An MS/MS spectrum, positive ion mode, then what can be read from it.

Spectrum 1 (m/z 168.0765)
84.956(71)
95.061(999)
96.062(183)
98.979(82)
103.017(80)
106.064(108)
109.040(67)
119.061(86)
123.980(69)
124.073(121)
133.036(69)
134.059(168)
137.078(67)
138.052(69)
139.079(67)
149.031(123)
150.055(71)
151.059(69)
[M+H]+ of C7H9N3O2; best candidate, uncertain: Spinacine, O=C(O)C1Cc2[nH]cnc2CN1. Retention time: 0.3 min.
Fragment ions: 95.061: C5H7N2+ (loss of C2H3NO2); 109.040: C5H5N2O+ (loss of C2H5NO)
Structure candidates for C7H9N3O2 [M+H]+, most likely first: Spinacine, O=C(O)C1Cc2[nH]cnc2CN1: 56%; Cc1cc(C(=O)O)nc(N)c1N (in silico): 3%; other: 41%

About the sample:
Organism or sample type: Mus musculus
Acquired on: impact
Material: feces
Genotype: ApoE knockout
Data set: ApoE-Knockout Mice Hypoxia Antibiotics
Accession: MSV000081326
